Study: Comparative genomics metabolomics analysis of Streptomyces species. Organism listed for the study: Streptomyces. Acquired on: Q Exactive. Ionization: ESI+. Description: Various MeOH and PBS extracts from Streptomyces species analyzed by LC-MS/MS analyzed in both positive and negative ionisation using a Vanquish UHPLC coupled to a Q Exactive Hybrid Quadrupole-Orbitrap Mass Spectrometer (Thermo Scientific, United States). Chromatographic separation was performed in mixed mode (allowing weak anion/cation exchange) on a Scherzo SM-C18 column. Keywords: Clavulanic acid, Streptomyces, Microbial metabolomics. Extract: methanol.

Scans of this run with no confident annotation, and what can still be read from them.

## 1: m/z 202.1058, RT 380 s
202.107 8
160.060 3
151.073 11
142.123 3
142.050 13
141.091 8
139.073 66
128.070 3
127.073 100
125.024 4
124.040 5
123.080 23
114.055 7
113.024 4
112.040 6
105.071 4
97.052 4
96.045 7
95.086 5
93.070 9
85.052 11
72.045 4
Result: By mass alone: 142.050 C6H8NO3+, 141.091 C8H13O2+. No formula scored well. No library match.

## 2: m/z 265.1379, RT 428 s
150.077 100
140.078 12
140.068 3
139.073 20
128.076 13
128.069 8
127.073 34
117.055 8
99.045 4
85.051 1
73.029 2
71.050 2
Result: Ion C7H13N12+, likely [M+H]+ of C7H12N12; structure open. Estimated probability 0.89.
Candidates for C7H12N12 [M+H]+, with the chance of each: Nc1nc(N)nc(NCNc2nc(N)nc(N)n2)n1 (0.61); something else (0.39)

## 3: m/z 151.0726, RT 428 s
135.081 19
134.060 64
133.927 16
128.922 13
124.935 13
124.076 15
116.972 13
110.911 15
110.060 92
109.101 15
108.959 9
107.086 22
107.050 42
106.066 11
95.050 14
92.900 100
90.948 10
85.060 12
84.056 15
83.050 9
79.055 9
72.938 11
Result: By mass alone: 110.060 C6H8NO+, 107.050 C7H7O+, 106.066 C7H8N+, 95.050 C6H7O+, 84.056 C3H6N3+, 83.050 C5H7O+. No formula scored well. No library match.

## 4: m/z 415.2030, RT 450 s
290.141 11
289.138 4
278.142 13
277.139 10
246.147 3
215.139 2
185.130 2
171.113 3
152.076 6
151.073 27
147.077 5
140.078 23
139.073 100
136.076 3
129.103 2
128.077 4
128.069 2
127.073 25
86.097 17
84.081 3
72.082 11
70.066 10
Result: By mass alone: 147.077 C5H11N2O3+, 86.097 C5H12N+. Possible markers: 86.097 (leucine or isoleucine immonium). No formula scored well. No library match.

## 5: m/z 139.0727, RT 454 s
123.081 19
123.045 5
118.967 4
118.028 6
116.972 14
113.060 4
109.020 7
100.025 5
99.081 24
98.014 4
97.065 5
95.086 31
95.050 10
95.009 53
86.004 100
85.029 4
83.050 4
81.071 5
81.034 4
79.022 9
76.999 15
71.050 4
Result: Best ion formula, uncertain: C4H7N6+. This scan alone may not settle the call. Some main peaks are unassigned, so the spectrum may be mixed.

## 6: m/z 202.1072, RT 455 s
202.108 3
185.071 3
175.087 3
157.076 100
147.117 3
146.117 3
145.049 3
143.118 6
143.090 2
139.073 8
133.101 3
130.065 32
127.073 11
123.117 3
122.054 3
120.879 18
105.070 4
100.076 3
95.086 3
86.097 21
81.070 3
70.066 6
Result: Best ion formula, uncertain: C9H16NO4+. This scan alone may not settle the call. Some main peaks are unassigned, so the spectrum may be mixed.

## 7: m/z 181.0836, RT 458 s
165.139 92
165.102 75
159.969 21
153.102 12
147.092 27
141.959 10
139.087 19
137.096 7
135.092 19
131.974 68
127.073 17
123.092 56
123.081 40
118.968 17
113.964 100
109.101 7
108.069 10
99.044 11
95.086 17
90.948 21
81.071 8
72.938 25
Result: By mass alone: 139.087 C7H11N2O+, 135.092 C8H11N2+, 123.092 C7H11N2+, 109.101 C8H13+, 99.044 C5H7O2+, 95.086 C7H11+. No formula scored well. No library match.

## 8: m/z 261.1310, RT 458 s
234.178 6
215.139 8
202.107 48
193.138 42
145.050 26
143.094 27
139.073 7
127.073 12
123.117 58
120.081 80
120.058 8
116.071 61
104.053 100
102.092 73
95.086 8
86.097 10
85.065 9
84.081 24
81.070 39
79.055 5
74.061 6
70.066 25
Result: By mass alone: 123.117 C9H15+, 120.081 C8H10N+, 116.071 C5H10NO2+, 102.092 C5H12NO+, 95.086 C7H11+, 86.097 C5H12N+, 85.065 C5H9O+, 84.081 C5H10N+, 81.070 C6H9+, 79.055 C6H7+, 74.061 C3H8NO+. Possible markers: 120.081 (phenylalanine immonium), 84.081 (lysine or pipecolate immonium). No formula scored well. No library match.

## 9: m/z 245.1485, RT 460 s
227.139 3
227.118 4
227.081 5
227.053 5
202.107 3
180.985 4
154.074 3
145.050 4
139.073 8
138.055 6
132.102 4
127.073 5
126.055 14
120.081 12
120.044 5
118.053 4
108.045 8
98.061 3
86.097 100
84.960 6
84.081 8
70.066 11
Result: By mass alone: 126.055 C6H8NO2+, 86.097 C5H12N+, 84.081 C5H10N+. Possible markers: 86.097 (leucine or isoleucine immonium). No formula scored well. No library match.

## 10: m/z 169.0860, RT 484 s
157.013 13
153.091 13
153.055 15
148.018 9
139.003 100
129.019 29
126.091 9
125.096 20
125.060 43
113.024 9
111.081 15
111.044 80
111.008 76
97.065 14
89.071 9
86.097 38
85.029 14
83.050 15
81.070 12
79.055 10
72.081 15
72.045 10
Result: Losses from the precursor: CO2 to 125.096. By mass alone: 153.055 C8H9O3+, 125.096 C8H13O+, 125.060 C7H9O2+, 113.024 C5H5O3+, 111.081 C7H11O+, 111.044 C6H7O2+, 111.008 C5H3O3+, 97.065 C6H9O+, 89.071 C3H9N2O+, 85.029 C4H5O2+, 83.050 C5H7O+, 81.070 C6H9+, 79.055 C6H7+. No formula scored well. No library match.

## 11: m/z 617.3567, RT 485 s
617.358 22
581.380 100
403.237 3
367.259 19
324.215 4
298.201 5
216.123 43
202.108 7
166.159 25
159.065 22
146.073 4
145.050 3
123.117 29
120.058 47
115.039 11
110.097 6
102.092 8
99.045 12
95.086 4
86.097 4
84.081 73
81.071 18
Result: By mass alone: 166.159 C11H20N+, 123.117 C9H15+, 115.039 C5H7O3+, 110.097 C7H12N+, 102.092 C5H12NO+, 99.045 C5H7O2+, 84.081 C5H10N+, 81.071 C6H9+. Possible markers: 84.081 (lysine or pipecolate immonium). No formula scored well. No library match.

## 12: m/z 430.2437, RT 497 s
415.256 18
402.237 9
374.203 8
218.128 42
217.127 37
216.123 51 C10H18NO4+
213.147 9
177.112 21 C8H17O4+
160.069 11
159.065 20 C7H11O4+
133.086 62 C6H13O3+
123.117 23 C9H15+
121.061 11
120.058 39 C8H8O+•
115.039 15 C5H7O3+
99.045 12 C5H7O2+
89.060 100 C4H9O2+
87.045 12 C4H7O2+
86.097 14 C5H12N+
84.081 15 C5H10N+
81.070 23 C6H9+
70.066 9 C4H8N+
Result: Best ion formula, uncertain: C21H36NO8+. This scan alone may not settle the call. Estimated probability 0.81.

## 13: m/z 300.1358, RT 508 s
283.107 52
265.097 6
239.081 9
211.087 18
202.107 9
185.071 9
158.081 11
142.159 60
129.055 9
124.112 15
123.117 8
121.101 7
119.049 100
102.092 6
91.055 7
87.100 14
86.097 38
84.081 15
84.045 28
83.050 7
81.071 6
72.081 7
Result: By mass alone: 142.159 C9H20N+, 129.055 C6H9O3+, 124.112 C8H14N+, 123.117 C9H15+, 121.101 C9H13+, 102.092 C5H12NO+, 91.055 C7H7+, 86.097 C5H12N+, 84.081 C5H10N+, 84.045 C4H6NO+, 83.050 C5H7O+, 81.071 C6H9+, 72.081 C4H10N+. Possible markers: 86.097 (leucine or isoleucine immonium), 84.045 (glutamate or glutamine fragment). No formula scored well. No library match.

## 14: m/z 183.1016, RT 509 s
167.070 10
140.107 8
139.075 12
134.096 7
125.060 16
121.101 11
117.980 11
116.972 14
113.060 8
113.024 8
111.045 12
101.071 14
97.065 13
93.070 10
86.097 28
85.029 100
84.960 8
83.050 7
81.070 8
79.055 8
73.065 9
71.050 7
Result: By mass alone: 134.096 C9H12N+, 125.060 C7H9O2+, 121.101 C9H13+, 113.060 C6H9O2+, 113.024 C5H5O3+, 111.045 C6H7O2+, 97.065 C6H9O+, 93.070 C7H9+, 85.029 C4H5O2+, 83.050 C5H7O+, 81.070 C6H9+, 79.055 C6H7+, 73.065 C4H9O+, 71.050 C4H7O+. No formula scored well. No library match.

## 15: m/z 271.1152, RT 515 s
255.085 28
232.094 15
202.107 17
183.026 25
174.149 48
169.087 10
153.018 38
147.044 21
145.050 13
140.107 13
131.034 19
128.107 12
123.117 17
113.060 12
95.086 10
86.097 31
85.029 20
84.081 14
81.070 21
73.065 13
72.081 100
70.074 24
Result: By mass alone: 131.034 C5H7O4+, 113.060 C6H9O2+, 86.097 C5H12N+, 85.029 C4H5O2+, 84.081 C5H10N+, 81.070 C6H9+, 73.065 C4H9O+. Possible markers: 86.097 (leucine or isoleucine immonium). No formula scored well. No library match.

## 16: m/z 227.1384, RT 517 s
212.165 100
211.086 13
186.185 15
184.088 11
169.159 11
159.092 21 C10H11N2+ (loss of CH8O3)
151.148 21
133.101 17 C10H13+ (loss of CH6N2O3)
129.102 49 C6H13N2O+ (loss of C5H6O2)
125.021 15
123.117 11 C9H15+ (loss of C2H4N2O3)
116.071 18 C5H10NO2+ (loss of C6H9NO)
111.006 25
109.102 24 C8H13+ (loss of C3H6N2O3)
101.060 11 C5H9O2+ (loss of C6H10N2O)
95.086 54 C7H11+ (loss of C4H8N2O3)
91.055 13 C7H7+ (loss of C4H12N2O3)
86.097 31 C5H12N+ (loss of C6H7NO3)
84.081 32 C5H10N+ (loss of C6H9NO3)
81.071 22 C6H9+ (loss of C5H10N2O3)
71.050 21 C4H7O+ (loss of C7H12N2O2)
70.066 24 C4H8N+ (loss of C7H11NO3)
Result: Best ion formula, uncertain: C11H19N2O3+. This scan alone may not settle the call. Estimated probability 0.53.

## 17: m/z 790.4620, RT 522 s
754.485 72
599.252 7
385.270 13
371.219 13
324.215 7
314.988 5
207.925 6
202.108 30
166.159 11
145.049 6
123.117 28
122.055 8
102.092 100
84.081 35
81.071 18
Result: By mass alone: 166.159 C11H20N+, 123.117 C9H15+, 102.092 C5H12NO+, 84.081 C5H10N+, 81.071 C6H9+. Possible markers: 84.081 (lysine or pipecolate immonium). No formula scored well. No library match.

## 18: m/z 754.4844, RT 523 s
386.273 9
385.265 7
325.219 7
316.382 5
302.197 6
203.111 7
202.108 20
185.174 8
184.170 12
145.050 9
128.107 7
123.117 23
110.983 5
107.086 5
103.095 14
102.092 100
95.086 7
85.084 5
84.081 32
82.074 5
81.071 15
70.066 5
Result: By mass alone: 145.050 C6H9O4+, 128.107 C7H14NO+, 123.117 C9H15+, 107.086 C8H11+, 102.092 C5H12NO+, 95.086 C7H11+, 84.081 C5H10N+, 81.071 C6H9+. Possible markers: 84.081 (lysine or pipecolate immonium). Tentative formulas, best first: C39H68N3O11+ (score 0.27, explains 77%). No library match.

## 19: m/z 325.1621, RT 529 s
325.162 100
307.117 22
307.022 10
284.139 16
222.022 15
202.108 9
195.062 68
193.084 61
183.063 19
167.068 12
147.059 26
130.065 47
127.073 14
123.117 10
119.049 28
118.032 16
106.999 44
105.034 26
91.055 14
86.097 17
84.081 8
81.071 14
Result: By mass alone: 130.065 C9H8N+, 123.117 C9H15+, 91.055 C7H7+, 86.097 C5H12N+, 84.081 C5H10N+, 81.071 C6H9+. Possible markers: 130.065 (indole methylene), 91.055 (benzyl or tropylium), 86.097 (leucine or isoleucine immonium). No formula scored well. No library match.

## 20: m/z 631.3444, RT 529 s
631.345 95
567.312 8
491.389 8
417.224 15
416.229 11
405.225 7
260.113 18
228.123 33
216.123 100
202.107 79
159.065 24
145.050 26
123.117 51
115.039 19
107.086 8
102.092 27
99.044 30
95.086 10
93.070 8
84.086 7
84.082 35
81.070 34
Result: By mass alone: 145.050 C6H9O4+, 123.117 C9H15+, 115.039 C5H7O3+, 107.086 C8H11+, 102.092 C5H12NO+, 99.044 C5H7O2+, 95.086 C7H11+, 93.070 C7H9+, 81.070 C6H9+. No formula scored well. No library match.

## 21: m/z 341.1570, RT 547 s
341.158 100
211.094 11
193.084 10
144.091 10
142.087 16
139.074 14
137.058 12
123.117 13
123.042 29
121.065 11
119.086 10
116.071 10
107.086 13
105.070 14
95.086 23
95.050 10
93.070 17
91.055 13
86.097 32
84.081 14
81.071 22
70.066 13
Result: By mass alone: 142.087 C7H12NO2+, 123.117 C9H15+, 121.065 C8H9O+, 119.086 C9H11+, 116.071 C5H10NO2+, 107.086 C8H11+, 105.070 C8H9+, 95.086 C7H11+, 95.050 C6H7O+, 93.070 C7H9+, 91.055 C7H7+, 86.097 C5H12N+, 84.081 C5H10N+, 81.071 C6H9+, 70.066 C4H8N+. Possible markers: 91.055 (benzyl or tropylium), 86.097 (leucine or isoleucine immonium), 84.081 (lysine or pipecolate immonium). No formula scored well. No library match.

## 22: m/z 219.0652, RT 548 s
219.065 100 precursor
201.164 15
201.055 37 C12H9O3+ (loss of H2O)
191.070 31 C11H11O3+ (loss of CO)
177.018 7 C9H5O4+ (loss of C3H6)
173.060 52 C11H9O2+ (loss of CH2O2)
163.075 25 C10H11O2+ (loss of C2O2)
161.132 29
159.117 13
145.101 12
145.065 18 C10H9O+ (loss of C2H2O3)
133.101 9
121.101 6
121.065 6 C8H9O+ (loss of C4H2O3)
119.086 15 C9H11+ (loss of C3O4)
117.070 12 C9H9+ (loss of C3H2O4)
107.086 8
105.070 16 C8H9+ (loss of C4H2O4)
95.086 8
93.070 11
91.055 6 C7H7+ (loss of C5H4O4)
81.070 6
Result: Ion C12H11O4+, likely [M+H]+ of C12H10O4; structure open. Estimated probability 0.84.
Candidates for C12H10O4 [M+H]+, with the chance of each: Orthosporinin, CC=Cc1cc2cc(O)cc(O)c2c(=O)o1 (0.11); something else (0.89)
